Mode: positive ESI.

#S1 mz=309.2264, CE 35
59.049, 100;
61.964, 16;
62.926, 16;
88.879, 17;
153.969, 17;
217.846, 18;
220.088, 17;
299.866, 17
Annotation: Tentative composition C15H33O6+. Much of the strong signal is not assigned to this ion. RT = 778 s

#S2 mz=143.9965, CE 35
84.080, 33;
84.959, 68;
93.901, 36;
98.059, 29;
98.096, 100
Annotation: Likely inorganic or metal-containing ion. A better scan would help confirm this. (p = 0.78). RT = 778 s

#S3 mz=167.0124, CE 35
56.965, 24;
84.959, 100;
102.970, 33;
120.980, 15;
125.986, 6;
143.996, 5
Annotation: Likely calcium adduct ion: CaC5H7N2O2+. (p = 0.75). RT = 778 s

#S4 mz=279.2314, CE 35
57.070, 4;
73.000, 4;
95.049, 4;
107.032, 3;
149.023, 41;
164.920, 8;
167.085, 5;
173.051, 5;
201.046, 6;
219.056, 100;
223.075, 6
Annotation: Tentative composition C18H31O2+. This ion alone may not settle the call. Much of the strong signal is not assigned to this ion. The spectrum may be mixed. RT = 779 s

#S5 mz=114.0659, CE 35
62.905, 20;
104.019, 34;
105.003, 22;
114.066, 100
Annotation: Tentative composition C4H8N3O+. The spectrum may be mixed. RT = 779 s

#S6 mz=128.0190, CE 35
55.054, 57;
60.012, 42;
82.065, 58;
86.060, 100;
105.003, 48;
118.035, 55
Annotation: Likely magnesium adduct ion: MgC3H6NO3+. A better scan would help confirm this. (p = 0.78). RT = 779 s

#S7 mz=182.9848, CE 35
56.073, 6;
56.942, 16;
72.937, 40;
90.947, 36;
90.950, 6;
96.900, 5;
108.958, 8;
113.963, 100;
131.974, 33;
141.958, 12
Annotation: Likely inorganic or metal-containing ion. (p = 0.80). RT = 780 s

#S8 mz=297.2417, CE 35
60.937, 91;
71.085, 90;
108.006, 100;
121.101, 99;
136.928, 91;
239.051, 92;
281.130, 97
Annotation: Tentative composition C18H33O3+. A better scan would help confirm this. Much of the strong signal is not assigned to this ion. RT = 780 s

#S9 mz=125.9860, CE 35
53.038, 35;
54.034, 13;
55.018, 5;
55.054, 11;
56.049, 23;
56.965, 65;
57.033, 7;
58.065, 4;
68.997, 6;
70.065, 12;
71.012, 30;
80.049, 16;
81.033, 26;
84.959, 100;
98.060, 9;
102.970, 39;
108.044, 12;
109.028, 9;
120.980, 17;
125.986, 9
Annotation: Likely calcium adduct ion: CaC3H4NO2+. (p = 0.65) The spectrum may be mixed. RT = 780 s

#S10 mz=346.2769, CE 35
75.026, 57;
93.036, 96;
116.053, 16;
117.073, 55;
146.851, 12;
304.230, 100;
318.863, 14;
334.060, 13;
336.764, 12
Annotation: Losses from the precursor: C3H6 to 304.230. Candidate ion formulas, none certain: C19H40NO2S+, score 0.35. RT = 780 s

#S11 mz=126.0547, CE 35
53.038, 8 = C4H5+;
54.034, 4 = C3H4N+;
55.018, 1 = C3H3O+;
55.054, 3 = C4H7+;
56.049, 7 = C3H6N+;
56.965, 17;
57.033, 3 = C3H5O+;
58.065, 1;
68.997, 2 = C3HO2+;
70.065, 3 = C4H8N+;
71.012, 8 = C3H3O2+;
80.049, 4 = C5H6N+;
81.033, 7 = C5H5O+;
84.959, 23;
98.060, 2 = C5H8NO+;
102.970, 7;
108.044, 3 = C6H6NO+;
109.028, 2 = C6H5O2+;
120.980, 3;
126.055, 100 = C6H8NO2+ precursor
Annotation: Likely formula C6H7NO2 ([M+H]+, ion C6H8NO2+). (p = 0.80). RT = 781 s.
Chance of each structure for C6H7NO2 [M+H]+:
9% 7-methyl-4H-1,4-oxazepin-5-one, CC1=CC(=O)NC=CO1
6% 2-methyl-4H-1,4-oxazepin-5-one, CC1=CNC(=O)C=CO1
4% Cc1occc(=O)c1N (in silico)
3% 2-methyl-1,4-oxazepin-6-ol, CC1=CN=CC(O)=CO1
3% Cc1c(N)occc1=O (in silico)
75% not listed

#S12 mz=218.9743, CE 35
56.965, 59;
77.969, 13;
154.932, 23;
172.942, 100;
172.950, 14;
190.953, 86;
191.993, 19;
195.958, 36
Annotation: Likely inorganic or metal-containing ion. (p = 0.80). RT = 781 s

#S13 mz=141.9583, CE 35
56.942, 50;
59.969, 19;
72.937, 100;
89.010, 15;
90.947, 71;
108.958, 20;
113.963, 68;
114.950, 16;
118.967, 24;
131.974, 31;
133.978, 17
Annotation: Likely inorganic or metal-containing ion. (p = 0.80). RT = 781 s

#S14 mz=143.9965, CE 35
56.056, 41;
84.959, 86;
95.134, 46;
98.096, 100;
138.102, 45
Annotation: Likely inorganic or metal-containing ion. A better scan would help confirm this. (p = 0.78). RT = 781 s

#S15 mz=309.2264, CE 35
59.049, 100 = C3H7O+;
69.927, 14;
90.979, 15;
106.112, 17;
194.046, 17;
250.790, 15;
273.806, 16
Annotation: Ion formula C15H33O6+; adduct and structure open. A better scan would help confirm this. (p = 0.91). RT = 781 s.
Chance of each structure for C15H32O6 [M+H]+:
37% PPG (5), CC(O)COC(C)COC(C)COC(C)COC(C)CO
3% 1,2,3-Tris((1-ethoxy)ethoxy)propane, CCOC(C)OCC(COC(C)OCC)OC(C)OCC
60% not listed

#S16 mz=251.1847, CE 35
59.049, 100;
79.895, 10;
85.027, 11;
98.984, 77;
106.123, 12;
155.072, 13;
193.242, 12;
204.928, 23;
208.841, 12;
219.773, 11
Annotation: Ion formula C12H27O5+; adduct and structure open. A better scan would help confirm this. Much of the strong signal is not assigned to this ion. The spectrum may be mixed. RT = 782 s

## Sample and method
Source: Homo sapiens
MS platform: Obitrap ID-X Tribrid
Study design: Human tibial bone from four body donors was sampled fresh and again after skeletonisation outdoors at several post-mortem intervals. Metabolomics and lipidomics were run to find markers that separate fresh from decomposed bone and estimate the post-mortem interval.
Sample metadata: material: tibial bone; clinical group: deceased body donor; decomposition stage: Skeletonised; method: HILIC, positive ESI, metabolomics; time: 790 days post-mortem
Title: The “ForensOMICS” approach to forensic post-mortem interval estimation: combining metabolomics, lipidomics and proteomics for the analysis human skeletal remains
